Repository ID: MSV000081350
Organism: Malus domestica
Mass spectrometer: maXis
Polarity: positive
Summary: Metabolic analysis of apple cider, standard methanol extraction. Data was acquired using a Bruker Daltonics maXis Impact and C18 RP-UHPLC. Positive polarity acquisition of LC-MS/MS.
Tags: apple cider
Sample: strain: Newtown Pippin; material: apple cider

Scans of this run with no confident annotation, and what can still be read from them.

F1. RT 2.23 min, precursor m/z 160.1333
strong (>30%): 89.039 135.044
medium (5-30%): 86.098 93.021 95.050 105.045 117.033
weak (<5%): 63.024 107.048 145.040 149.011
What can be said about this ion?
Ion formula probably C8H18NO2+. Much of the strong signal is not assigned to this ion.

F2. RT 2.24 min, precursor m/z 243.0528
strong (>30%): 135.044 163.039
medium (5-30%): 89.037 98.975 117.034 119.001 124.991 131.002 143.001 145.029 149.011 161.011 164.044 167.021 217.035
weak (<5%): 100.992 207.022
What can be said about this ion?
Likely calcium adduct ion: CaC7H13N3O4+. Confidence 0.68.

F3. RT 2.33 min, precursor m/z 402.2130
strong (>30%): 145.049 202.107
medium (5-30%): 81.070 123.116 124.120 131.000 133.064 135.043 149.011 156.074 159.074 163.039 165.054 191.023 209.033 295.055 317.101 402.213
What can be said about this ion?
C19H32NO8+; most likely C19H31NO8 as [M+H]+. No structure assigned. Confidence 0.75.
Structure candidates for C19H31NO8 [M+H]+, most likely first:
- 22% CC1(C)CC(OC(=O)CCC(=O)O)CC(C)(C)N1CCOC(=O)CCC(=O)O (in silico)
- 78% not listed
Fragment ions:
- 81.070 C6H9+
- 123.116 C9H15+
- 133.064 C9H9O+
- 145.049 C6H9O4+
- 163.039 C9H7O3+
- 165.054 C9H9O3+
- 202.107 C9H16NO4+
- 402.213 C19H32NO8+ (precursor)

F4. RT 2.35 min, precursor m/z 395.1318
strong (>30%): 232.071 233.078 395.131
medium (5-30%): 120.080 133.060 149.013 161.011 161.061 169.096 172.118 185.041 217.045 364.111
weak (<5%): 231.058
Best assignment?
Tentatively Syringin, COc1cc(C=CCO)cc(OC)c1OC1OC(CO)C(O)C(O)C1O or a related isomer (C17H24O9, [M+Na]+). Likely class: Organooxygen compounds. This scan alone may not settle the call. Confidence 0.60.
Structure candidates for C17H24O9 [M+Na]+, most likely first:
- 60% Syringin, COc1cc(C=CCO)cc(OC)c1OC1OC(CO)C(O)C(O)C1O
- 4% COc1ccc(C=CCO)c(OC)c1OC1OC(CO)C(O)C(O)C1O
- 3% C=CC(O)c1cc(OC)c(OC2OC(CO)C(O)C(O)C2O)c(OC)c1
- 3% COc1cc(C=CCO)c(OC)c(OC2OC(CO)C(O)C(O)C2O)c1
- 30% not listed
Fragment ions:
- 185.041 C6H10NaO5+
- 232.071 C11H13NaO4+•
- 233.078 C11H14NaO4+ loss of C6H10O5
- 395.131 C17H24NaO9+ (precursor)

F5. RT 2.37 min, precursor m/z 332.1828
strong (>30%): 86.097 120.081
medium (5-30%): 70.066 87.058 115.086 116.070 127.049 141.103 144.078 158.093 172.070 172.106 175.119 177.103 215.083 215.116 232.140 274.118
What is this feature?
Fragments with one fitting formula: 141.103 C7H13N2O+, 120.081 C8H10N+, 116.070 C5H10NO2+, 86.097 C5H12N+. Often a marker: 120.081 (phenylalanine immonium), 86.097 (leucine or isoleucine immonium); isomers are possible. No formula scored well. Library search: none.

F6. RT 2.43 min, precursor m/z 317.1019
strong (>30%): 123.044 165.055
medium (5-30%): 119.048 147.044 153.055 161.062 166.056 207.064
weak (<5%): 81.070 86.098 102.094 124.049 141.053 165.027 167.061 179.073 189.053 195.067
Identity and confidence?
C17H17O6+; most likely C17H16O6 as [M+H]+. No structure assigned. This scan alone may not settle the call. Confidence 0.74.
Fragment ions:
- 119.048 C8H7O+ loss of C9H10O5
- 123.044 C7H7O2+ loss of C10H10O4
- 147.044 C9H7O2+ loss of C8H10O4
- 153.055 C8H9O3+ loss of C9H8O3
- 165.055 C9H9O3+ loss of C8H8O3
- 207.064 C11H11O4+ loss of C6H6O2

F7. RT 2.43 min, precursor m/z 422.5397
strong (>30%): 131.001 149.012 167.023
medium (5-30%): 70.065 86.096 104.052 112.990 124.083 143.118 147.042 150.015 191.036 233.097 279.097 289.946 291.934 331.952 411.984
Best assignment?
Fragments with one fitting formula: 143.118 C7H15N2O+, 86.096 C5H12N+, 70.065 C4H8N+. No formula scored well. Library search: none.

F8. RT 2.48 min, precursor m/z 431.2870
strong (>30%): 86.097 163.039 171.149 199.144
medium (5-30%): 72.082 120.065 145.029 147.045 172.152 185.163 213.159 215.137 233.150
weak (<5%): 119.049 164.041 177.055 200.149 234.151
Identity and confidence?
C20H39N4O6+; most likely C20H38N4O6 as [M+H]+. No structure assigned. Confidence 0.99.
Structure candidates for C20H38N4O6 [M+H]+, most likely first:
- 8% CC(C)CC(NC(=O)C(NC(=O)C(N)C(C)C)C(C)C)C(=O)NC(C(=O)O)C(C)O (in silico)
- 5% CCC(C)C(NC(=O)C(NC(=O)C(N)C(C)C)C(C)C)C(=O)NC(C(=O)O)C(C)O (in silico)
- 87% not listed
Fragment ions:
- 86.097 C5H12N+
- 120.065 C4H10NO3+
- 145.029 C9H5O2+
- 147.045 C9H7O2+
- 163.039 C9H7O3+
- 171.149 C9H19N2O+
- 199.144 C10H19N2O2+
- 213.159 C11H21N2O2+
- 233.150 C10H21N2O4+ loss of C10H18N2O2

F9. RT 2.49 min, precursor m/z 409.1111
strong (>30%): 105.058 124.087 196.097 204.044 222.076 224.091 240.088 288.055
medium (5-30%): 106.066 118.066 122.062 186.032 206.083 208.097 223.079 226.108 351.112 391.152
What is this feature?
Fragments with one fitting formula: 124.087 C6H10N3+, 118.066 C8H8N+, 106.066 C7H8N+. No formula scored well. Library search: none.

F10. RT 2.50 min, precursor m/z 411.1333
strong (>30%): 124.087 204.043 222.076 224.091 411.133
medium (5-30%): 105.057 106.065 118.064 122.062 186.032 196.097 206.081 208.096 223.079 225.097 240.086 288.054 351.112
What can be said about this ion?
C17H23N4O6S+; most likely C17H22N4O6S as [M+H]+. No structure assigned. Confidence 0.81.
Structure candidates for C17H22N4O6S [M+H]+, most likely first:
- 11% Cc1cc(C)nc(NS(=O)(=O)c2ccc(NCC(=O)C(O)C(O)CO)cc2)n1 (in silico)
- 89% not listed
Fragment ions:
- 105.057 C7H7N+•
- 106.065 C7H8N+
- 118.064 C8H8N+
- 124.087 C6H10N3+
- 186.032 C6H8N3O2S+
- 196.097 C10H14NO3+
- 204.043 C6H10N3O3S+
- 206.081 C11H12NO3+
- 208.096 C11H14NO3+
- 222.076 C11H12NO4+ loss of C6H11N3O2S
- 224.091 C11H14NO4+ loss of C6H9N3O2S
- 240.086 C11H14NO5+ loss of C6H9N3OS
- 288.054 C11H14NO6S+ loss of C6H9N3
- 351.112 C15H19N4O4S+ loss of C2H4O2
- 411.133 C17H23N4O6S+ (precursor)

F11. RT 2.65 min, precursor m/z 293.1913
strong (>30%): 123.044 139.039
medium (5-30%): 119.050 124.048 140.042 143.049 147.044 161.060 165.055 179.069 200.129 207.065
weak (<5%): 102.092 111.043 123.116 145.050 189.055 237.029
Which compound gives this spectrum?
No formula scored well. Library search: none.

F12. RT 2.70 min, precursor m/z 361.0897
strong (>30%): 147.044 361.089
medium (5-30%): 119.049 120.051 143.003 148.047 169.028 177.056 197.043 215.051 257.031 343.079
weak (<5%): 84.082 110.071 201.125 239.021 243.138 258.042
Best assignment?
Likely O=C(C=Cc1ccc(O)cc1)OC1CC(O)(C(=O)O)CC(O)C1O (C16H18O8, [M+Na]+). Confidence 0.72.
Structure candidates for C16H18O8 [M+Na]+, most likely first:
- 72% O=C(C=Cc1ccc(O)cc1)OC1CC(O)(C(=O)O)CC(O)C1O
- 4% 4-P-Coumaroylquinic acid, O=C(C=Cc1ccc(O)cc1)OC1C(O)CC(O)(C(=O)O)CC1O
- 24% not listed
Fragment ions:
- 119.049 C8H7O+ from *C=Cc1ccc(O)cc1
- 147.044 C9H7O2+ coumaroyl acylium
- 177.056 C10H9O3+ loss of C6H9NaO5
- 197.043 C7H10NaO5+ loss of C9H8O3
- 343.079 C16H16NaO7+ loss of H2O
- 361.089 C16H18NaO8+ (precursor)

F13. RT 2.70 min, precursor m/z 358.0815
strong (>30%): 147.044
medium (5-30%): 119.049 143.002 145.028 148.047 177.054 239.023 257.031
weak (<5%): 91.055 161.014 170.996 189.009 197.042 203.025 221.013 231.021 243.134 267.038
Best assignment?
No formula scored well. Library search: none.

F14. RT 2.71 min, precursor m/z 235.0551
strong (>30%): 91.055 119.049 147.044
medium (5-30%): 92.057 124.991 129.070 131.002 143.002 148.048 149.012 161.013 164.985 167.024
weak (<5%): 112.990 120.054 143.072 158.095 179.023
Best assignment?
Fragments with one fitting formula: 129.070 C10H9+, 91.055 C7H7+. Often a marker: 91.055 (benzyl or tropylium); isomers are possible. No formula scored well. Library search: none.

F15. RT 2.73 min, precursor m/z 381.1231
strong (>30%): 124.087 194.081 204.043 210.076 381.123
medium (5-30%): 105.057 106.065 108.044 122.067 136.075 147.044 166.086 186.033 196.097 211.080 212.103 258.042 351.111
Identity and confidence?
Ranked ion formulas (unconfirmed): C16H21N4O5S+ (93% of fragment height). Top candidate: [M+H]+ of C16H20N4O5S. If C16H21N4O5S+: peaks explained: 351.111 C15H19N4O4S+, 212.103 C9H14N3O3+, 210.076 C10H12NO4+, 196.097 C10H14NO3+, 194.081 C10H12NO3+, 186.033 C6H8N3O2S+, 166.086 C9H12NO2+, 147.044 C9H7O2+, 136.075 C8H10NO+, 124.087 C6H10N3+, 108.044 C6H6NO+, 106.065 C7H8N+. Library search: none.

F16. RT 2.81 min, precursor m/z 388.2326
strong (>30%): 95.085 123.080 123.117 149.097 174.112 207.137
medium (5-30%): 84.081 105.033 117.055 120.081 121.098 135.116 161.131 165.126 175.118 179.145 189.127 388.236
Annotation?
Ranked ion formulas (unconfirmed): C19H34NO7+ (71% of fragment height). If C19H34NO7+: main product ions: 207.137 C13H19O2+, 189.127 C13H17O+, 174.112 C8H16NO3+, 165.126 C11H17O+, 149.097 C10H13O+, 135.116 C10H15+, 123.117 C9H15+, 123.080 C8H11O+, 117.055 C5H9O3+, 105.033 C7H5O+, 95.085 C7H11+. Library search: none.

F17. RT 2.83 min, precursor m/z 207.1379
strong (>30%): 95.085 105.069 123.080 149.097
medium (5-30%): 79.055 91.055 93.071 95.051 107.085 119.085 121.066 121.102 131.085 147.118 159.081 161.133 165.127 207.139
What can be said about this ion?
C13H19O2+; most likely C13H18O2 as [M+H]+. No structure assigned. Confidence 0.82.
Structure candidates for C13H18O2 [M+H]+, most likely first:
- 6% 4-Oxo-b-ionone, CC(=O)C=CC1=C(C)C(=O)CCC1(C)C
- 4% 3,5,5-trimethyl-4-[(E)-3-oxobut-1-enyl]cyclohex-3-en-1-one, CC(=O)C=CC1=C(C)CC(=O)CC1(C)C
- 90% not listed
Fragment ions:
- 79.055 C6H7+ loss of C7H12O2
- 91.055 C7H7+ loss of C6H12O2
- 95.085 C7H11+ loss of C6H8O2
- 105.069 C8H9+ loss of C5H10O2
- 107.085 C8H11+ loss of C5H8O2
- 119.085 C9H11+ loss of C4H8O2
- 121.066 C8H9O+ loss of C5H10O
- 121.102 C9H13+ loss of C4H6O2
- 123.080 C8H11O+ loss of C5H8O
- 131.085 C10H11+ loss of C3H8O2
- 147.118 C11H15+ loss of C2H4O2
- 149.097 C10H13O+ loss of C3H6O
- 159.081 C11H11O+ loss of C2H8O
- 161.133 C12H17+ loss of CH2O2
- 165.127 C11H17O+ loss of C2H2O
- 207.139 C13H19O2+ (precursor)

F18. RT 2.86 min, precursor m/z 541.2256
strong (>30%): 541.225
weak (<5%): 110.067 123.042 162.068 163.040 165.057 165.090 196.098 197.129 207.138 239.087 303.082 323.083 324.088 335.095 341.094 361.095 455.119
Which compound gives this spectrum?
Ion formula probably C24H38NaO12+. This scan alone may not settle the call.

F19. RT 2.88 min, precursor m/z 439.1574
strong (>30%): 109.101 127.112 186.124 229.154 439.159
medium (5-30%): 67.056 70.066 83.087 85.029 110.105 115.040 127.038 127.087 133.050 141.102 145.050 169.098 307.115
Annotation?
Fragments with one fitting formula: 133.050 C5H9O4+, 127.112 C8H15O+, 127.087 C6H11N2O+, 109.101 C8H13+, 85.029 C4H5O2+. Ranked ion formulas (unconfirmed): C17H23N6O8+ (78% of fragment height). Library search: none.

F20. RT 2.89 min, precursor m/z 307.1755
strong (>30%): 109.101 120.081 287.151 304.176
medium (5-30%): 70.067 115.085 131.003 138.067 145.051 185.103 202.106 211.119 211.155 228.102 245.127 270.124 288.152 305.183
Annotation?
Fragments with one fitting formula: 120.081 C8H10N+, 109.101 C8H13+. Often a marker: 120.081 (phenylalanine immonium); isomers are possible. No formula scored well. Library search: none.

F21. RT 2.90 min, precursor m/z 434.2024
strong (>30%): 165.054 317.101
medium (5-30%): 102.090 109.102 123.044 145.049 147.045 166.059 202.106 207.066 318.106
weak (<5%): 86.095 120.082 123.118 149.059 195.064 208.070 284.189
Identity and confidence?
C19H32NO10+; most likely C19H28O10 as [M+NH4]+. No structure assigned. This scan alone may not settle the call. Confidence 0.73.
Fragment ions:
- 109.102 C8H13+
- 123.044 C7H7O2+
- 123.118 C9H15+
- 145.049 C6H9O4+
- 165.054 C9H9O3+
- 317.101 C17H17O6+ loss of C2H15NO4

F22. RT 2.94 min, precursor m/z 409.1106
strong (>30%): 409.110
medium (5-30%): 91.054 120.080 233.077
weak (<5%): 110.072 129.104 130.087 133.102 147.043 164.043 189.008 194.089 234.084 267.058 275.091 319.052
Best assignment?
Losses from the precursor: C6H8O6 to 233.077. Fragments with one fitting formula: 130.087 C6H12NO2+, 120.080 C8H10N+, 91.054 C7H7+. Often a marker: 120.080 (phenylalanine immonium), 91.054 (benzyl or tropylium); isomers are possible. No formula scored well. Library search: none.

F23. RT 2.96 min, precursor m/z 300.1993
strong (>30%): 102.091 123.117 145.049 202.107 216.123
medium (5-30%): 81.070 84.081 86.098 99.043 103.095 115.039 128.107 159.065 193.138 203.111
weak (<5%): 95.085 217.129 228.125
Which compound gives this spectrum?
Likely magnesium adduct ion: MgC12H31NO4Na+. Confidence 0.56.

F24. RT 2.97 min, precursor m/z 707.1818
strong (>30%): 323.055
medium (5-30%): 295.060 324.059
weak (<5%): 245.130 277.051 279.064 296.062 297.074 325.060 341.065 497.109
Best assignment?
Ion formula probably C32H35O18+. Confidence 0.80.
Fragment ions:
- 295.060 C17H11O5+
- 323.055 C18H11O6+

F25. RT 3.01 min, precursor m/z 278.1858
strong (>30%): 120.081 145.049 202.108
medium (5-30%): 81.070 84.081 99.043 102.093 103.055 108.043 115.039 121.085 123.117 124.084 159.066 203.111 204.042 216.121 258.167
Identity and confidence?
Fragments with one fitting formula: 123.117 C9H15+, 120.081 C8H10N+, 84.081 C5H10N+, 81.070 C6H9+. Often a marker: 120.081 (phenylalanine immonium), 84.081 (lysine or pipecolate immonium); isomers are possible. No formula scored well. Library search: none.
